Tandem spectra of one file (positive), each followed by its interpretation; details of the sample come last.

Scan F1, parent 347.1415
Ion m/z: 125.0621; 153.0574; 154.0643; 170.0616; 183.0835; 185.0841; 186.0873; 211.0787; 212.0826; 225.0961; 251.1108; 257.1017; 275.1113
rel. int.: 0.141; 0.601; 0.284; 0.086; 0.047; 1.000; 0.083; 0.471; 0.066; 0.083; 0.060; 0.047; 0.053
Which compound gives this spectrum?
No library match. Candidate ion formulas, none certain: C18H23N2O3S+ 0.14. Small ions: 125.0621 C7H9O2+. tR 2.5 min.

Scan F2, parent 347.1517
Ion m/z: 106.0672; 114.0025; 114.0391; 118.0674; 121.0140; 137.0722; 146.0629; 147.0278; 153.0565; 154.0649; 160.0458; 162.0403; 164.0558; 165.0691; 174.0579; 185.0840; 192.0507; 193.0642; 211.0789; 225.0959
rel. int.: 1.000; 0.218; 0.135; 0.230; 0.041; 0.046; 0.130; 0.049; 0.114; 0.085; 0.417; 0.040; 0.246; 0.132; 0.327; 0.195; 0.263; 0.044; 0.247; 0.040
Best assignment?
Best ion formula, uncertain: C19H23O6+. This spectrum alone may not be enough to confirm it. Much of the strong signal is not assigned to this ion. tR 2.5 min.

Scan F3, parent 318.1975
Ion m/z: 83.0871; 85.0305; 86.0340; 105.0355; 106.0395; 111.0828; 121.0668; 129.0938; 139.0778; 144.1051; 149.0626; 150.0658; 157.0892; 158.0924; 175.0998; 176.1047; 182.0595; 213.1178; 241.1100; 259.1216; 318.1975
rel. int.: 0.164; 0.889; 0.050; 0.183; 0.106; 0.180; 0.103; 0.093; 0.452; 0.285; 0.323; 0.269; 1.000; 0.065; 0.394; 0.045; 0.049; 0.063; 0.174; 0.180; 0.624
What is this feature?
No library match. No formula scored well. Small ions: 85.0305 C4H5O2+, 83.0871 C6H11+. tR 2.6 min.

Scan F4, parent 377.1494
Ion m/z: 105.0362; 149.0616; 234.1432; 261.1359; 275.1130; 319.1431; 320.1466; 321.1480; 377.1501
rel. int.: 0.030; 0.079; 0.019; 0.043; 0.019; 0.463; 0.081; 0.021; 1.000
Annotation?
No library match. Candidate ion formulas, none certain: C20H20F3N2O2+ 0.34. tR 2.7 min.

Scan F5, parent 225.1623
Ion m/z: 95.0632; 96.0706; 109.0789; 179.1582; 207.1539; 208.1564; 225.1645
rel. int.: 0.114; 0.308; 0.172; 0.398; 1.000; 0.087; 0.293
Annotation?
Composition C12H21N2O2+; not identified further. This scan alone may not settle the call. tR 2.8 min.

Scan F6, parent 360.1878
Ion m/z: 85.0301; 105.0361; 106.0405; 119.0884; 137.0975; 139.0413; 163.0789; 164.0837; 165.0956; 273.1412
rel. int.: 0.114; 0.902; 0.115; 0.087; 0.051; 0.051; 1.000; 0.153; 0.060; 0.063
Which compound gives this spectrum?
Best ion formula, uncertain: C19H26N3O4+. This scan alone may not settle the call. Much of the strong signal is not assigned to this ion. tR 2.8 min.

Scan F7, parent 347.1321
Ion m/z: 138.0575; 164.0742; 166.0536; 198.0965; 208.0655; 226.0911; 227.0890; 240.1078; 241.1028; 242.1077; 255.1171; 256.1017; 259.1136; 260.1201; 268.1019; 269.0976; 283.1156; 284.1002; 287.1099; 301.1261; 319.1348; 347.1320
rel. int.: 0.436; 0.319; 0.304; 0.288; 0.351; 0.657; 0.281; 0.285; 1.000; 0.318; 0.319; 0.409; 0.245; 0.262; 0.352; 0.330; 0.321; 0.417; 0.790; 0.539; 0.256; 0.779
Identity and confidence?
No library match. No formula scored well. Losses from the precursor: CH2O2 to 301.1261, C2H4O2 to 287.1099, CH2O2 + H2O to 283.1156. tR 2.8 min.

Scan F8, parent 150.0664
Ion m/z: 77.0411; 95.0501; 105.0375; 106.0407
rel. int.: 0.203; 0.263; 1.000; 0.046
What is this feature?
C7H8N3O+; most likely C7H7N3O as [M+H]+. No structure assigned. Much of the strong signal is not assigned to this ion. tR 2.8 min.

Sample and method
Organism: Homo sapiens
Mass spectrometer: maXis
Preparation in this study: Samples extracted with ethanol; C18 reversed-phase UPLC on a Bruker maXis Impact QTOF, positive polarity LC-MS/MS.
Sample: method: C18 RP-UPLC maXis Impact positive mode; clinical group: healthy late preterm infant; material: feces
MassIVE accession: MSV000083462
